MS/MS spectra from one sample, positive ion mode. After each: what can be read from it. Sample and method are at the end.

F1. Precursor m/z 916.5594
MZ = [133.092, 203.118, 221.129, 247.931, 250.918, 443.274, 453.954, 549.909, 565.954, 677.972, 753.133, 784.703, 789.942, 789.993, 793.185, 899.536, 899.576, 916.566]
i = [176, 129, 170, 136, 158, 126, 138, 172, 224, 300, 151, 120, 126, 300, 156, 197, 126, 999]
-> Ion formula probably C40H86NO21+. A better scan would help confirm this. Much of the strong signal is not assigned to this ion. RT = 3.4 min

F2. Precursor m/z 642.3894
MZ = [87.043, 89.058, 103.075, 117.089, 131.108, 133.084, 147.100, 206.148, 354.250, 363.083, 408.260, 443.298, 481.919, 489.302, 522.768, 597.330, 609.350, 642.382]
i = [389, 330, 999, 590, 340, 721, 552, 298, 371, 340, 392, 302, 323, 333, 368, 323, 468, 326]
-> Neutral losses: C2H7N to 597.330. Small ions: 89.058 C4H9O2+, 87.043 C4H7O2+. Commonly read as 89.058 (polyethylene glycol unit), though other structures fit. RT = 4.7 min

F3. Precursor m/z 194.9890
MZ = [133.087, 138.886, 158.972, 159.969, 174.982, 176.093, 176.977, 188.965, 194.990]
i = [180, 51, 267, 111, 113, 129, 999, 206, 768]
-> Composition C6H4NaO6+; not identified further. A better scan would help confirm this. RT = 2.3 min

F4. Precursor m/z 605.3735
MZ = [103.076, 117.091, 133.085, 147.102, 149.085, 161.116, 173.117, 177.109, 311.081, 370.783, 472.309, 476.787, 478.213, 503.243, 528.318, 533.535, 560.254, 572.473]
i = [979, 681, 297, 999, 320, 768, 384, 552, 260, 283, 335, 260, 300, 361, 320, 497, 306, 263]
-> Ion formula probably C27H57O14+. Much of the strong signal is not assigned to this ion. RT = 4.9 min

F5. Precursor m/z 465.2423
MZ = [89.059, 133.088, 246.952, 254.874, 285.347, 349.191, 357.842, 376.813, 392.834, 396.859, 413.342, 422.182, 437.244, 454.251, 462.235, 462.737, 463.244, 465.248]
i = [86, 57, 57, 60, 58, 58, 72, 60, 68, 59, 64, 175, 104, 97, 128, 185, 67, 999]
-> Neutral losses: CO to 437.244. Small ions: 89.059 C4H9O2+. Commonly read as 89.059 (polyethylene glycol unit), though other structures fit. RT = 3.2 min

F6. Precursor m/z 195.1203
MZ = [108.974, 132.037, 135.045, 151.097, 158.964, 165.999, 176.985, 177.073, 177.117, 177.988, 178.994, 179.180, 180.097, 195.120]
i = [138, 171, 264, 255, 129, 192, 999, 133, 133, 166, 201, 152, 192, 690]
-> Ion formula probably C11H16NO2+. The selected precursor is its M+1 isotope peak. RT = 1.6 min

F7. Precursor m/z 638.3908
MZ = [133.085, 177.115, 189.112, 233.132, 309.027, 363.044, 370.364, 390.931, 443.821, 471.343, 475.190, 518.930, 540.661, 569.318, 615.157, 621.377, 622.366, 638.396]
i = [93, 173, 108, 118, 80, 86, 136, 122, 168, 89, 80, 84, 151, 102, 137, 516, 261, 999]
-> Ion formula probably C27H60NO15+. A better scan would help confirm this. RT = 2.8 min

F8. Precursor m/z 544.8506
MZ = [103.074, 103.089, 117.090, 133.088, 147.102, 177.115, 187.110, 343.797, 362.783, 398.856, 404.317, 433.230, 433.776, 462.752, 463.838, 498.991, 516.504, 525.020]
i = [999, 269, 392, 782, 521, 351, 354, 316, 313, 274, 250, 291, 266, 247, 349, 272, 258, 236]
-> Small ions: 103.089 C4H11N2O+. RT = 4.5 min

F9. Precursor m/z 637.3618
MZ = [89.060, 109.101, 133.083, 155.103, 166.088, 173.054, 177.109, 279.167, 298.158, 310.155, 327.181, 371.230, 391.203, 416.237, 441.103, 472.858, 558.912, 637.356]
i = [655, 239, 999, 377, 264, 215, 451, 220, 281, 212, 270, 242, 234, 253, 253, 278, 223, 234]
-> Small ions: 173.054 C6H9N2O4+, 89.060 C4H9O2+. Commonly read as 89.060 (polyethylene glycol unit), though other structures fit. RT = 3.7 min

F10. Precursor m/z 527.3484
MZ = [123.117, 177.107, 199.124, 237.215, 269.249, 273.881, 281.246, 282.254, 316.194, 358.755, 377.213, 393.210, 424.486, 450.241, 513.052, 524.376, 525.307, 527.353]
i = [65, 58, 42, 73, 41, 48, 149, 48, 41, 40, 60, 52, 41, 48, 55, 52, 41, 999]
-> Not annotated. RT = 6.8 min

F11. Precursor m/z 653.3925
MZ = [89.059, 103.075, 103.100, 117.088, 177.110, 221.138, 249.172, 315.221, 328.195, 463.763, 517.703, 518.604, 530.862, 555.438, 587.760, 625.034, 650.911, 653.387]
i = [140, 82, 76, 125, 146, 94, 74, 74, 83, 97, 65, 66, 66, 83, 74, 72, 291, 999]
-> Small ions: 103.100 C3H11N4+, 89.059 C4H9O2+. Commonly read as 89.059 (polyethylene glycol unit), though other structures fit. RT = 4.7 min

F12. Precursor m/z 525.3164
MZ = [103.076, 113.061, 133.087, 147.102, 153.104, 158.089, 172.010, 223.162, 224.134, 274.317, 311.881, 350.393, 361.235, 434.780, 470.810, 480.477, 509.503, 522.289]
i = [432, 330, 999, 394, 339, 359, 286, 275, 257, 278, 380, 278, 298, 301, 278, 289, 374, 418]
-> Small ions: 153.104 C8H13N2O+, 113.061 C6H9O2+. RT = 4.5 min

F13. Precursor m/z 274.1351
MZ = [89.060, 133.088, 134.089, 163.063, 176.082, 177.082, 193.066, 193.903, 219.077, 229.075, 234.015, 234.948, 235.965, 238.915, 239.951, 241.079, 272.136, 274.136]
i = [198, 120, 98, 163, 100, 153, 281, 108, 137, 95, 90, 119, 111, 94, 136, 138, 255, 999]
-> Neutral losses: C2H7N to 229.075. Small ions: 89.060 C4H9O2+. Commonly read as 89.060 (polyethylene glycol unit), though other structures fit. RT = 2.8 min

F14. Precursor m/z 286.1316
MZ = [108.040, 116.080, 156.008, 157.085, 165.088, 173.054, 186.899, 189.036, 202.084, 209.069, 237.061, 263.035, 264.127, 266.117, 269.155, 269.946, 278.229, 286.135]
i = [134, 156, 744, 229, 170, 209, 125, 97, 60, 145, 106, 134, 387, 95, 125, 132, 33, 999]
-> Small ions: 116.080 C4H10N3O+. RT = 2.7 min

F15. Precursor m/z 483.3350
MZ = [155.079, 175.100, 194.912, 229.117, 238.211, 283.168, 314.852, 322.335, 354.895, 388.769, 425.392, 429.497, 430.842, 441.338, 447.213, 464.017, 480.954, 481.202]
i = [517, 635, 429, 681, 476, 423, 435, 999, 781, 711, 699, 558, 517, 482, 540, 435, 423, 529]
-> Unknown. RT = 6.4 min

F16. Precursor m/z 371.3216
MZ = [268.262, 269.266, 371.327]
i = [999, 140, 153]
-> Ion formula probably C21H43N2O3+. RT = 5.2 min.
Fragment ions: 268.262 C17H34NO+ | 371.327 C21H43N2O3+ (precursor)

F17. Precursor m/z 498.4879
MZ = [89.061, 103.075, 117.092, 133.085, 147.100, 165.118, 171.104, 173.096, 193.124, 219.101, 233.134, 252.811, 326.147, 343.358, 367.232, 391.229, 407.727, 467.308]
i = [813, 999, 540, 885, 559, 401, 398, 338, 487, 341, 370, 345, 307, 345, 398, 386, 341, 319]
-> Small ions: 89.061 C4H9O2+. Commonly read as 89.061 (polyethylene glycol unit), though other structures fit. RT = 4.7 min

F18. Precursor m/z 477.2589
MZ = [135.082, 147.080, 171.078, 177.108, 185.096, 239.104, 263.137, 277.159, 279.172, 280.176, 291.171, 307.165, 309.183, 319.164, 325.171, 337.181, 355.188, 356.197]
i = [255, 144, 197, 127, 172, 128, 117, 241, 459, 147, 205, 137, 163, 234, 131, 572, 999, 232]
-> [M+H]+ of C27H37FO6; a weak lead is Dexamethasone valerate, CCCCC(=O)OC1(C(=O)CO)C(C)CC2C3CCC4=CC(=O)C=CC4(C)C3(F)C(O)CC21C or something close to it. A better scan would help confirm this. RT = 5.3 min.
Fragment ions: 177.108 C12H14F+ | 277.159 C17H22FO2+ | 309.183 C21H25O2+ | 337.181 C19H26FO4+
Possible structures for C27H37FO6 [M+H]+ (probability): Dexamethasone valerate, CCCCC(=O)OC1(C(=O)CO)C(C)CC2C3CCC4=CC(=O)C=CC4(C)C3(F)C(O)CC21C, p=0.35 | CCCCC(=O)OCC(=O)C1(O)C(C)CC2C3CCC4=CC(=O)C=CC4(C)C3(F)C(O)CC21C, p=0.05 | something else, p=0.60

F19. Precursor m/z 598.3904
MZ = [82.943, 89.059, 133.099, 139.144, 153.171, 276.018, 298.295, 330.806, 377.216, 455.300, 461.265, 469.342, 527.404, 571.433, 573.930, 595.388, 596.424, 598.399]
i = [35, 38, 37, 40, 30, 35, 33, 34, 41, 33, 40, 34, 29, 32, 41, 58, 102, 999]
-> Small ions: 89.059 C4H9O2+. Commonly read as 89.059 (polyethylene glycol unit), though other structures fit. RT = 8.2 min

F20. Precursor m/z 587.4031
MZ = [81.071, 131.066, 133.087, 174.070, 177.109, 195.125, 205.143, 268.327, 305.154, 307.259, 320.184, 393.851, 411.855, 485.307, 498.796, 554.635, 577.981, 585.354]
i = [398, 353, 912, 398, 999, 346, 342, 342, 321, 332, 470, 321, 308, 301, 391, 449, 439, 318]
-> Small ions: 81.071 C6H9+. RT = 6.4 min

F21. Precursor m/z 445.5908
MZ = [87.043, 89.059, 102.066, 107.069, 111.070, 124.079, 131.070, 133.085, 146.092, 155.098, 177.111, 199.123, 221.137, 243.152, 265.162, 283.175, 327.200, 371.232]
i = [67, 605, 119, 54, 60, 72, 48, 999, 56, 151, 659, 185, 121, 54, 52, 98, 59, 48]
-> Small ions: 107.069 C4H11O3+, 89.059 C4H9O2+, 87.043 C4H7O2+. Commonly read as 89.059 (polyethylene glycol unit), though other structures fit. RT = 3.7 min

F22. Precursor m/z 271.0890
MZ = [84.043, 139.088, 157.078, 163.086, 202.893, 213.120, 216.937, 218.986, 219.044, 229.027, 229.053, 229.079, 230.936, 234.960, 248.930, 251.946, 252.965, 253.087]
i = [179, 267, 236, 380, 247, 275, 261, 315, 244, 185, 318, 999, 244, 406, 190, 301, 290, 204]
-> Neutral losses: C2H2O to 229.079. RT = 2.0 min

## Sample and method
Organism: Homo sapiens
MS platform: maXis
Sample: material: facial skin swab; clinical group: healthy; extract: ethanol-water 1:1; method: C18 reverse phase, ESI positive, maXis
Dataset: Shiseido skin samples
Accession: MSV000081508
